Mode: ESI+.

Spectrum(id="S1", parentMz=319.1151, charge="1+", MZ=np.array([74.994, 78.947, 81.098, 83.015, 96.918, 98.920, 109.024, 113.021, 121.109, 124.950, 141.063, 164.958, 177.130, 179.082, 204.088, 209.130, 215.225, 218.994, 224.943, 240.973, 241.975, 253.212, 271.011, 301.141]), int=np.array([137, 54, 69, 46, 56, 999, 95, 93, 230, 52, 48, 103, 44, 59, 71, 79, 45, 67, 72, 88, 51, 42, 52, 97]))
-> Best ion formula, uncertain: C15H20NaO6+. Much of the strong signal is not assigned to this ion. RT 24 s.

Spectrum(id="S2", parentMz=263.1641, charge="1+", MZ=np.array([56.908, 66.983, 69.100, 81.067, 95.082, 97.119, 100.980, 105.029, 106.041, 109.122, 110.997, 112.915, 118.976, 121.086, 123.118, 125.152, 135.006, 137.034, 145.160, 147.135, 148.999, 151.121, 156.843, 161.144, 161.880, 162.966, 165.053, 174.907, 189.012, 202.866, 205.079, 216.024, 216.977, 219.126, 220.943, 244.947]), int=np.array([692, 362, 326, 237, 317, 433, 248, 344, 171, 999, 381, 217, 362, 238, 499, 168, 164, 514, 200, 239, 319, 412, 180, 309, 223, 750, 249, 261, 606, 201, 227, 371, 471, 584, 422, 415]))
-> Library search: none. No confident formula. RT 24 s.

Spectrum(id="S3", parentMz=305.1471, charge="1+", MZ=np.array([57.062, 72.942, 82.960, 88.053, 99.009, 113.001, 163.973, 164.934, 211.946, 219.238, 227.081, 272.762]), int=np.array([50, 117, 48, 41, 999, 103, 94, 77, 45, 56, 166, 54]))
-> Best ion formula, uncertain: C14H22N2NaO4+. Another ion of the same compound would help confirm this. RT 24 s.

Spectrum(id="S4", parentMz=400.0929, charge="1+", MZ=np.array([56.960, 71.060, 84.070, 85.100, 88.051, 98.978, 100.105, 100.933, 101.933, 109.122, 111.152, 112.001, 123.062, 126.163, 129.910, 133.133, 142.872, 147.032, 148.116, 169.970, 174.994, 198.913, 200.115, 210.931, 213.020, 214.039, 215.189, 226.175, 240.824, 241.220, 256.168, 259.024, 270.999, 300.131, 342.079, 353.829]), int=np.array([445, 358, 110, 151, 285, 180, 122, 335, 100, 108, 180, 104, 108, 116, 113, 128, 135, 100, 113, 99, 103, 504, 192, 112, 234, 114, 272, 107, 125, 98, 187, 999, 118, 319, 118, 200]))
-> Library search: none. No confident formula. RT 24 s.

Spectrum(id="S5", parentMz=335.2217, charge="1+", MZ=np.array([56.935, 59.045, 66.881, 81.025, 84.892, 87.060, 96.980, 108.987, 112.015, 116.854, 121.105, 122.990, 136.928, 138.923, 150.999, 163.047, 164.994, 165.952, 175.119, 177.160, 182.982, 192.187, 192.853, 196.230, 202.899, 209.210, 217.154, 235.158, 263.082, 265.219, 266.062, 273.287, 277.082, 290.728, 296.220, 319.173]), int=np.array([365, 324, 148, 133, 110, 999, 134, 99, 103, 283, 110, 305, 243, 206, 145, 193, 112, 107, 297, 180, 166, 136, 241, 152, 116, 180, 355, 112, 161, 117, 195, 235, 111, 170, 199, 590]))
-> Best ion formula, uncertain: C20H31O4+. Much of the strong signal is not assigned to this ion. RT 24 s.

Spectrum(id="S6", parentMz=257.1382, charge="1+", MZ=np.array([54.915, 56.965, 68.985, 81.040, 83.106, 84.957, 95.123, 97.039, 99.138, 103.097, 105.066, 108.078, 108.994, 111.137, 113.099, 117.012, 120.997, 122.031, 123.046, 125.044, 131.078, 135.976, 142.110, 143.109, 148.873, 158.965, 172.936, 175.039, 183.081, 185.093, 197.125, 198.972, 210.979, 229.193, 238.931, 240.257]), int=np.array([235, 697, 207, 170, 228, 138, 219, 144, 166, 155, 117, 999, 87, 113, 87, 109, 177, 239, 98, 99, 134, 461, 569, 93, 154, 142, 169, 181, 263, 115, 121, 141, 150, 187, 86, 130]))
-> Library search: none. No confident formula. RT 25 s.

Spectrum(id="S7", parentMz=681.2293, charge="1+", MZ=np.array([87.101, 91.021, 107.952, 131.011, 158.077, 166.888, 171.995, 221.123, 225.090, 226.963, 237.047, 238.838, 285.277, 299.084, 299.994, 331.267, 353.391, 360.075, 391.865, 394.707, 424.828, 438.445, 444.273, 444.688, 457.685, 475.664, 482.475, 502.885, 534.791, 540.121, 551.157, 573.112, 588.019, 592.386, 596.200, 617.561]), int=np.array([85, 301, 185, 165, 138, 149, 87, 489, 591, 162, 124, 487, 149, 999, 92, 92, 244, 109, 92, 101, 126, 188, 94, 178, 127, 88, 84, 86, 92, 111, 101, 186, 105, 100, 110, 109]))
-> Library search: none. Tentative formulas, best first: C26H41N4O15S+, score 0.12. RT 25 s.

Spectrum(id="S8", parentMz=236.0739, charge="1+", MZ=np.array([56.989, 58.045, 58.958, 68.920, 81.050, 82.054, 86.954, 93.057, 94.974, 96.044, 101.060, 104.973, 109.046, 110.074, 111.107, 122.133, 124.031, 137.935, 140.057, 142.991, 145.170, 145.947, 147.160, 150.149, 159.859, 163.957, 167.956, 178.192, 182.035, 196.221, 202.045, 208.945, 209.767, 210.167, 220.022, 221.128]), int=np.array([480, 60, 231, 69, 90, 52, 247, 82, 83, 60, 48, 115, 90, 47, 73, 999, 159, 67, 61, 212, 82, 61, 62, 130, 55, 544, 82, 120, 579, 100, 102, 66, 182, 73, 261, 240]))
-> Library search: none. No confident formula. RT 25 s.

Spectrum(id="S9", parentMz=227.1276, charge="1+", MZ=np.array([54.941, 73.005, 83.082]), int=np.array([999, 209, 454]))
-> Ion formula C12H19O4+; adduct and structure open. A better scan would help confirm this. Much of the strong signal is not assigned to this ion. RT 25 s.

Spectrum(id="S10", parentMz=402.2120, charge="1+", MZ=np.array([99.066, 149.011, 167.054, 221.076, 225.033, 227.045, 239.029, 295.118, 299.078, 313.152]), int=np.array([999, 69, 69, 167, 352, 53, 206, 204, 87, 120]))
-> Best ion formula, uncertain: C19H32NO8+. A better scan would help confirm this. RT 25 s.

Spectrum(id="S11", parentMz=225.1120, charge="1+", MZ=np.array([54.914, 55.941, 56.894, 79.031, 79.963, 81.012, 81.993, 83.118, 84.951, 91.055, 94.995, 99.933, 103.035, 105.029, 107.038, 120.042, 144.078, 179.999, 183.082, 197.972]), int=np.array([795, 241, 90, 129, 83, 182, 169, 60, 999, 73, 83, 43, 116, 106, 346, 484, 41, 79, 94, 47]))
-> Ion formula C12H17O4+; adduct and structure open. A better scan would help confirm this. Much of the strong signal is not assigned to this ion. RT 25 s.

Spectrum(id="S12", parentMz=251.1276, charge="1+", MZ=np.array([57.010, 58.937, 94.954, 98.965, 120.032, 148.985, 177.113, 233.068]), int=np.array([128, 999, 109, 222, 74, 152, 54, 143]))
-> Ion formula C14H19O4+; adduct and structure open. A better scan would help confirm this. Much of the strong signal is not assigned to this ion. RT 25 s.

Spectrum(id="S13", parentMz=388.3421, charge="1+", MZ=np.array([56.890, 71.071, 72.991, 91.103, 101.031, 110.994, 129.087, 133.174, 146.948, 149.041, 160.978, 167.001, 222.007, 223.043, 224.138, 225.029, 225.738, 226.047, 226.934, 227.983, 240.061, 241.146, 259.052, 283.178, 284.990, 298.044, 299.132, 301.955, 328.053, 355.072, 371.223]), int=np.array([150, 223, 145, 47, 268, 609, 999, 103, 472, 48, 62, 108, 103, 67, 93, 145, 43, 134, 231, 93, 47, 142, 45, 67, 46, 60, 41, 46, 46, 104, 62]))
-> Best ion formula, uncertain: C22H46NO4+. Much of the strong signal is not assigned to this ion. RT 25 s.

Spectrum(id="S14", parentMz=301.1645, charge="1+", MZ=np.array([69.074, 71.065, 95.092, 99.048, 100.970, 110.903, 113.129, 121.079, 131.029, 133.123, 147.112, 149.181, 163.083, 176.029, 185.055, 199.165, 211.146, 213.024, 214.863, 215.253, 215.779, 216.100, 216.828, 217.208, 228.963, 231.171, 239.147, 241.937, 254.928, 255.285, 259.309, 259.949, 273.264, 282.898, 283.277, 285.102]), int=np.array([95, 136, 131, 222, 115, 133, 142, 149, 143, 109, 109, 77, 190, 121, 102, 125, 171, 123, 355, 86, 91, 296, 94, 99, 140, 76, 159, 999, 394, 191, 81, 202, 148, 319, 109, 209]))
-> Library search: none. No confident formula. RT 26 s.

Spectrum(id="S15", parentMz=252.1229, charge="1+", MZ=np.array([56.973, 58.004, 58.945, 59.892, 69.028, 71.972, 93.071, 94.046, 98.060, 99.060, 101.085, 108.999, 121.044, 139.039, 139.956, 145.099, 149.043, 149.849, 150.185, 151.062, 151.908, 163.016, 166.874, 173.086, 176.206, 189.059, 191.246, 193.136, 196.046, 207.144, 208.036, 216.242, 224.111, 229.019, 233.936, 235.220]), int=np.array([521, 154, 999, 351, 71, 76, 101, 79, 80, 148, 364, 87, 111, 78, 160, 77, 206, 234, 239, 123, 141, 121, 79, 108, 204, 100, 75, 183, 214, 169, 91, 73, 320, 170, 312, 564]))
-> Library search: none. No confident formula. RT 26 s.

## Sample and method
Source: Homo sapiens
Acquired on: Orbitrap Eclipse
Material: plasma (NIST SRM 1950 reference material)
Method: MS/MS in quadrupole linear ion trap
Title: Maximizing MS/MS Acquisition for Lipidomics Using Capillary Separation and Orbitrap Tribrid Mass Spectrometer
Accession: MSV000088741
